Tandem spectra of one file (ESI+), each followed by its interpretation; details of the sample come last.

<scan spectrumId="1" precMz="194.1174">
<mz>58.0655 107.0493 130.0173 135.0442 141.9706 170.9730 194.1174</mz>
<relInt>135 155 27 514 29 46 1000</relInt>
<ion>"C3H8N+" "C7H7O+" "" "C8H7O2+" "" "" "precursor"</ion>
</scan>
C11H16NO2+; most likely C11H16NO2 as [M]+. No structure assigned. Confidence 0.87. It comes off at 671 s.
Candidates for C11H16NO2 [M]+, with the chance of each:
(4-carboxyphenyl)methyl-trimethylazanium, C[N+](C)(C)Cc1ccc(C(=O)O)cc1 0.52
(3-carboxyphenyl)methyl-trimethylazanium, C[N+](C)(C)Cc1cccc(C(=O)O)c1 0.06
not listed 0.42

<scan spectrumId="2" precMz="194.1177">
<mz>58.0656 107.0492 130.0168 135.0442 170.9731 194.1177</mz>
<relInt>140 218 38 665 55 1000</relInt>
<ion>"C3H8N+" "C7H7O+" "" "C8H7O2+" "" "precursor"</ion>
</scan>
C11H16NO2+; most likely C11H16NO2 as [M]+. No structure assigned. Confidence 0.87. It comes off at 687 s.
Candidates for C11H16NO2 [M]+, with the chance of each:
(4-carboxyphenyl)methyl-trimethylazanium, C[N+](C)(C)Cc1ccc(C(=O)O)cc1 0.52
(3-carboxyphenyl)methyl-trimethylazanium, C[N+](C)(C)Cc1cccc(C(=O)O)c1 0.06
not listed 0.42

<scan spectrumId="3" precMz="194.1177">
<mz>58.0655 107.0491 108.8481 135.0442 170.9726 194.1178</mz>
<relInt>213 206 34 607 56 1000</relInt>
<ion>"C3H8N+" "C7H7O+" "" "C8H7O2+" "" "precursor"</ion>
</scan>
C11H16NO2+; most likely C11H16NO2 as [M]+. No structure assigned. Confidence 0.87. It comes off at 696 s.
Candidates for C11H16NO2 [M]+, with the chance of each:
(4-carboxyphenyl)methyl-trimethylazanium, C[N+](C)(C)Cc1ccc(C(=O)O)cc1 0.52
(3-carboxyphenyl)methyl-trimethylazanium, C[N+](C)(C)Cc1cccc(C(=O)O)c1 0.06
not listed 0.42

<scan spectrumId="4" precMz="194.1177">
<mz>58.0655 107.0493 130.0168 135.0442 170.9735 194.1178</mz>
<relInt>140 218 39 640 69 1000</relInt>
<ion>"C3H8N+" "C7H7O+" "" "C8H7O2+" "" "precursor"</ion>
</scan>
C11H16NO2+; most likely C11H16NO2 as [M]+. No structure assigned. Confidence 0.86. It comes off at 712 s.
Candidates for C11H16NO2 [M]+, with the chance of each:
(4-carboxyphenyl)methyl-trimethylazanium, C[N+](C)(C)Cc1ccc(C(=O)O)cc1 0.51
(3-carboxyphenyl)methyl-trimethylazanium, C[N+](C)(C)Cc1cccc(C(=O)O)c1 0.06
not listed 0.43

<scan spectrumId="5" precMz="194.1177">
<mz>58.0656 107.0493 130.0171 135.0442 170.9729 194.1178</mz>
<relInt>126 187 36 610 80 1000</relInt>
<ion>"C3H8N+" "C7H7O+" "" "C8H7O2+" "" "precursor"</ion>
</scan>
C11H16NO2+; most likely C11H16NO2 as [M]+. No structure assigned. Confidence 0.87. It comes off at 721 s.
Candidates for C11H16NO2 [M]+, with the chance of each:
(4-carboxyphenyl)methyl-trimethylazanium, C[N+](C)(C)Cc1ccc(C(=O)O)cc1 0.52
(3-carboxyphenyl)methyl-trimethylazanium, C[N+](C)(C)Cc1cccc(C(=O)O)c1 0.06
not listed 0.42

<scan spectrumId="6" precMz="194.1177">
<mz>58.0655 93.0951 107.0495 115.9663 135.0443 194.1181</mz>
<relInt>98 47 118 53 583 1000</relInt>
<ion>"C3H8N+" "" "C7H7O+" "" "C8H7O2+" "precursor"</ion>
</scan>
C11H16NO2+; most likely C11H16NO2 as [M]+. No structure assigned. Confidence 0.87. It comes off at 772 s.
Candidates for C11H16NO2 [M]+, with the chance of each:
(4-carboxyphenyl)methyl-trimethylazanium, C[N+](C)(C)Cc1ccc(C(=O)O)cc1 0.52
(3-carboxyphenyl)methyl-trimethylazanium, C[N+](C)(C)Cc1cccc(C(=O)O)c1 0.06
not listed 0.42

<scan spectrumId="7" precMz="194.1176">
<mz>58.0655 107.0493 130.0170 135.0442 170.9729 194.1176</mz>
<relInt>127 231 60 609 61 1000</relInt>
<ion>"C3H8N+" "C7H7O+" "" "C8H7O2+" "" "precursor"</ion>
</scan>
C11H16NO2+; most likely C11H16NO2 as [M]+. No structure assigned. Confidence 0.86. It comes off at 783 s.
Candidates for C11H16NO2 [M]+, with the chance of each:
(4-carboxyphenyl)methyl-trimethylazanium, C[N+](C)(C)Cc1ccc(C(=O)O)cc1 0.51
(3-carboxyphenyl)methyl-trimethylazanium, C[N+](C)(C)Cc1cccc(C(=O)O)c1 0.06
not listed 0.43

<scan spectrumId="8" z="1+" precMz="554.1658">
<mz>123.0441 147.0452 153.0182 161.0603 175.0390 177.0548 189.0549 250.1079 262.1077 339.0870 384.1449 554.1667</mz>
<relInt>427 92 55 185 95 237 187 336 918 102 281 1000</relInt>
<ion>"C7H7O2+" "C9H7O2+" "C7H5O4+" "C10H9O2+" "C10H7O3+" "C10H9O3+" "C11H9O3+" "C13H16NO4+" "C14H16NO4+" "C19H15O6+" "C21H22NO6+" "precursor"</ion>
</scan>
Tentatively Purines I-IV gallate, CCN1C(=O)CCC1c1c(O)cc(O)c2c1OC(c1ccc(O)c(O)c1)C(OC(=O)c1cc(O)c(O)c(O)c1)C2 (C28H27NO11, [M+H]+). Likely class: Flavonoids. Confidence 0.60. It comes off at 832 s.
Candidates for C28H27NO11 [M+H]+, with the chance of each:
Purines I-IV gallate, CCN1C(=O)CCC1c1c(O)cc(O)c2c1OC(c1ccc(O)c(O)c1)C(OC(=O)c1cc(O)c(O)c(O)c1)C2 0.60
not listed 0.40

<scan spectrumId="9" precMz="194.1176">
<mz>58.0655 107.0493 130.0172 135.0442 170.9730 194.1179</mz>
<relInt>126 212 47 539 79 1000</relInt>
<ion>"C3H8N+" "C7H7O+" "" "C8H7O2+" "" "precursor"</ion>
</scan>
C11H16NO2+; most likely C11H16NO2 as [M]+. No structure assigned. Confidence 0.86. It comes off at 850 s.
Candidates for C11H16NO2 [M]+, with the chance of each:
(4-carboxyphenyl)methyl-trimethylazanium, C[N+](C)(C)Cc1ccc(C(=O)O)cc1 0.51
(3-carboxyphenyl)methyl-trimethylazanium, C[N+](C)(C)Cc1cccc(C(=O)O)c1 0.06
not listed 0.43

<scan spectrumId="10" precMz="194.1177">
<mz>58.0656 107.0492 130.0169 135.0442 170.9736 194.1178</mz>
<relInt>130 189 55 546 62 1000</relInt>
<ion>"C3H8N+" "C7H7O+" "" "C8H7O2+" "" "precursor"</ion>
</scan>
C11H16NO2+; most likely C11H16NO2 as [M]+. No structure assigned. Confidence 0.85. It comes off at 867 s.
Candidates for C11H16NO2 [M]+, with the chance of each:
(4-carboxyphenyl)methyl-trimethylazanium, C[N+](C)(C)Cc1ccc(C(=O)O)cc1 0.51
(3-carboxyphenyl)methyl-trimethylazanium, C[N+](C)(C)Cc1cccc(C(=O)O)c1 0.06
not listed 0.43

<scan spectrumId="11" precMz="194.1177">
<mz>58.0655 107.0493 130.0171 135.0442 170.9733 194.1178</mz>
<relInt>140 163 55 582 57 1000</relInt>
<ion>"C3H8N+" "C7H7O+" "" "C8H7O2+" "" "precursor"</ion>
</scan>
C11H16NO2+; most likely C11H16NO2 as [M]+. No structure assigned. Confidence 0.86. It comes off at 875 s.
Candidates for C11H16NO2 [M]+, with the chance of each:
(4-carboxyphenyl)methyl-trimethylazanium, C[N+](C)(C)Cc1ccc(C(=O)O)cc1 0.51
(3-carboxyphenyl)methyl-trimethylazanium, C[N+](C)(C)Cc1cccc(C(=O)O)c1 0.06
not listed 0.43

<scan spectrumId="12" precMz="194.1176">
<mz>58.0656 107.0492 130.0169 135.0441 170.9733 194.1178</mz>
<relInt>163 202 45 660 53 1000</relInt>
<ion>"C3H8N+" "C7H7O+" "" "C8H7O2+" "" "precursor"</ion>
</scan>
C11H16NO2+; most likely C11H16NO2 as [M]+. No structure assigned. Confidence 0.87. It comes off at 893 s.
Candidates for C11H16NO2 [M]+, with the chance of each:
(4-carboxyphenyl)methyl-trimethylazanium, C[N+](C)(C)Cc1ccc(C(=O)O)cc1 0.52
(3-carboxyphenyl)methyl-trimethylazanium, C[N+](C)(C)Cc1cccc(C(=O)O)c1 0.06
not listed 0.42

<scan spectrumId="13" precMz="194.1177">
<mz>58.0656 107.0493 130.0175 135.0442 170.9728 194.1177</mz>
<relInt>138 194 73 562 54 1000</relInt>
<ion>"C3H8N+" "C7H7O+" "" "C8H7O2+" "" "precursor"</ion>
</scan>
C11H16NO2+; most likely C11H16NO2 as [M]+. No structure assigned. Confidence 0.86. It comes off at 902 s.
Candidates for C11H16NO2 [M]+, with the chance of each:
(4-carboxyphenyl)methyl-trimethylazanium, C[N+](C)(C)Cc1ccc(C(=O)O)cc1 0.51
(3-carboxyphenyl)methyl-trimethylazanium, C[N+](C)(C)Cc1cccc(C(=O)O)c1 0.06
not listed 0.43

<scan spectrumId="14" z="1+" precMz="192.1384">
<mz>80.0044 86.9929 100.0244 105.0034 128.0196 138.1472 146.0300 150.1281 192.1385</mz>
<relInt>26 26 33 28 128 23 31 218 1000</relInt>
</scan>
C12H18NO+; most likely C12H17NO as [M+H]+. No structure assigned. It comes off at 1001 s.

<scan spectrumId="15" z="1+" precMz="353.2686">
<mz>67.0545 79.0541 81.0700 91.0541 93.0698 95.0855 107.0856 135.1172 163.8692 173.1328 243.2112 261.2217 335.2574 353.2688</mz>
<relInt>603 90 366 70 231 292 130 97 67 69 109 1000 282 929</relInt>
<ion>"C5H7+" "C6H7+" "C6H9+" "C7H7+" "C7H9+" "C7H11+" "C8H11+" "C10H15+" "" "C13H17+" "C18H27+" "C18H29O+" "" "precursor"</ion>
</scan>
Probably MG 18:3, C21H36O4, as [M+H]+. Confidence 0.85. It comes off at 1033 s.

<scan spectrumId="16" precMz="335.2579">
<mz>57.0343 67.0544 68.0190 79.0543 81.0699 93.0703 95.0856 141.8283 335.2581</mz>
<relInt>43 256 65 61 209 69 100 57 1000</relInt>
<ion>"C3H5O+" "C5H7+" "" "C6H7+" "C6H9+" "C7H9+" "C7H11+" "" "precursor"</ion>
</scan>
A weak lead: MG 18:3, C21H36O4, [M+H-H2O]+. Confidence 0.60. It comes off at 1070 s.

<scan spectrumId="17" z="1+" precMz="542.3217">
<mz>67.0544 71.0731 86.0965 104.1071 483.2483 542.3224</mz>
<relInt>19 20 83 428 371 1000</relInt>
<ion>"C5H7+" "" "C5H12N+" "C5H14NO+" "C23H41NaO7P+" "precursor"</ion>
</scan>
C26H50NNaO7P+; most likely C26H50NO7P as [M+Na]+. No structure assigned. Confidence 0.94. It comes off at 1071 s.

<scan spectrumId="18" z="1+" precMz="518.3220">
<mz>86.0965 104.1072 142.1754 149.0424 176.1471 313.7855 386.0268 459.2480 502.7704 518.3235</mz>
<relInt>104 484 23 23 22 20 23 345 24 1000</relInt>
<ion>"C5H12N+" "C5H14NO+" "" "" "" "" "" "C21H41NaO7P+" "" "precursor"</ion>
</scan>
Probably LPC 16:0, C24H50NO7P, as [M+Na]+. Confidence 0.71. It comes off at 1099 s.

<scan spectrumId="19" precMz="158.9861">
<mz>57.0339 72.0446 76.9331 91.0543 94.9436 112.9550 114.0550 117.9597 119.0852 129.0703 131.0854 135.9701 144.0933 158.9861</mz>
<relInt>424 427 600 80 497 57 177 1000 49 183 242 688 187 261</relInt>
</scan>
Likely inorganic or metal-containing ion. Confidence 0.80. It comes off at 1109 s.

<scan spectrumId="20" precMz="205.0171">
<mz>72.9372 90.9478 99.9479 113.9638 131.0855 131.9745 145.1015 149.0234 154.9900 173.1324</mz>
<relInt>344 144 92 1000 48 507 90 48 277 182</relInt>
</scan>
Likely inorganic or metal-containing ion. Confidence 0.80. It comes off at 1112 s.

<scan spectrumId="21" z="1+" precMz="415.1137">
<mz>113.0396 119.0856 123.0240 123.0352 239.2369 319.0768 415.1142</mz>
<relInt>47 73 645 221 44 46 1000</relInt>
<ion>"" "" "" "" "" "C20H12FO3+" "precursor"</ion>
</scan>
C26H17F2O3+; most likely C26H16F2O3 as [M+H]+. No structure assigned. Confidence 0.82. It comes off at 1118 s.
Candidates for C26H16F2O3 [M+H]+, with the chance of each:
O=C(c1ccc(F)cc1)c1ccc(Oc2ccc(C(=O)c3ccc(F)cc3)cc2)cc1 0.49
O=C(c1ccc(Oc2ccc(C(=O)c3cccc(F)c3)cc2)cc1)c1cccc(F)c1 0.05
not listed 0.46

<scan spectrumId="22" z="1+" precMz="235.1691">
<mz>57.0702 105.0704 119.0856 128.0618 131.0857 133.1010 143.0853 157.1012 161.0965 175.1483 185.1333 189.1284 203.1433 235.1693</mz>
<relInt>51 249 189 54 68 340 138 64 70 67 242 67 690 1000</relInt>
<ion>"C4H9+" "C8H9+" "C9H11+" "" "C10H11+" "C10H13+" "" "C12H13+" "C11H13O+" "C13H19+" "C14H17+" "C13H17O+" "C14H19O+" "precursor"</ion>
</scan>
C15H23O2+; most likely C15H22O2 as [M+H]+. No structure assigned. Confidence 0.81. It comes off at 1119 s.

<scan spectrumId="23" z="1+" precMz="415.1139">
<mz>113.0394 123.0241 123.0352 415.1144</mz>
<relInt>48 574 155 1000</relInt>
<ion>"" "C7H4FO+" "" "precursor"</ion>
</scan>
C26H17F2O3+; most likely C26H16F2O3 as [M+H]+. No structure assigned. Confidence 0.82. It comes off at 1127 s.
Candidates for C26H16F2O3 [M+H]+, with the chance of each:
O=C(c1ccc(F)cc1)c1ccc(Oc2ccc(C(=O)c3ccc(F)cc3)cc2)cc1 0.49
O=C(c1ccc(Oc2ccc(C(=O)c3cccc(F)c3)cc2)cc1)c1cccc(F)c1 0.05
not listed 0.46

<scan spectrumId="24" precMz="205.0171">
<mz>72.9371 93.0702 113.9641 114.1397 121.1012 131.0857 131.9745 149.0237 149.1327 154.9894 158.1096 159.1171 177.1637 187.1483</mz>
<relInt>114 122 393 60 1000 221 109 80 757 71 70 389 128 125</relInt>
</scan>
Likely inorganic or metal-containing ion. This scan alone may not settle the call. Confidence 0.78. It comes off at 1130 s.

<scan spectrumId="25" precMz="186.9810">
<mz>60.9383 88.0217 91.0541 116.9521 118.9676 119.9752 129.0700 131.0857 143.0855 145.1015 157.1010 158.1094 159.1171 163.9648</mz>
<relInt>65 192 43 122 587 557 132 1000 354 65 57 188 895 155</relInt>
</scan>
Likely inorganic or metal-containing ion. This scan alone may not settle the call. Confidence 0.78. It comes off at 1131 s.

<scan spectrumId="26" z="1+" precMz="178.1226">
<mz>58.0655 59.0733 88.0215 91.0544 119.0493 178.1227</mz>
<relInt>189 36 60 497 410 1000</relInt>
<ion>"C3H8N+" "" "" "C7H7+" "C8H7O+" "precursor"</ion>
</scan>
Tentatively trimethyl(phenacyl)azanium, C[N+](C)(C)CC(=O)c1ccccc1 (C11H16NO, [M]+). Confidence 0.51. It comes off at 1134 s.
Candidates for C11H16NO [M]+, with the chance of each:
trimethyl(phenacyl)azanium, C[N+](C)(C)CC(=O)c1ccccc1 0.51
not listed 0.49

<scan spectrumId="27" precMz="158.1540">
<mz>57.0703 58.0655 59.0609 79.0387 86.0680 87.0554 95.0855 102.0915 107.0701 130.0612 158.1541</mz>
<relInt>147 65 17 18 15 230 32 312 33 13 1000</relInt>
<ion>"C4H9+" "C3H8N+" "" "" "" "" "C7H11+" "C5H12NO+" "" "" "precursor"</ion>
</scan>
C9H20NO+; most likely C9H19NO as [M+H]+. No structure assigned. Confidence 0.77. It comes off at 1141 s.

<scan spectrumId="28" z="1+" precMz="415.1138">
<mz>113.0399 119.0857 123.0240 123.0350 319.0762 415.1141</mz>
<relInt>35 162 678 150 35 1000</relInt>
<ion>"C6H6FO+" "" "" "" "" "precursor"</ion>
</scan>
C26H17F2O3+; most likely C26H16F2O3 as [M+H]+. No structure assigned. Confidence 0.82. It comes off at 1143 s.
Candidates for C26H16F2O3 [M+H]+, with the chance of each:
O=C(c1ccc(F)cc1)c1ccc(Oc2ccc(C(=O)c3ccc(F)cc3)cc2)cc1 0.49
O=C(c1ccc(Oc2ccc(C(=O)c3cccc(F)c3)cc2)cc1)c1cccc(F)c1 0.05
not listed 0.46

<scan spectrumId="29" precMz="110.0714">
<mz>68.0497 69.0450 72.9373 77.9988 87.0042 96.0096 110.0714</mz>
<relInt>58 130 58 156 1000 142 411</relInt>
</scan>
C5H8N3+; most likely C5H7N3 as [M+H]+. No structure assigned. Much of the strong signal is not assigned to this ion. It comes off at 1143 s.

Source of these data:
Mass spectrometer: Thermo Q-Exactive Focus
Preparation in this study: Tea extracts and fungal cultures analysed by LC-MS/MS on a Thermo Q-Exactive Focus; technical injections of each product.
Run type: pooled QC
Title: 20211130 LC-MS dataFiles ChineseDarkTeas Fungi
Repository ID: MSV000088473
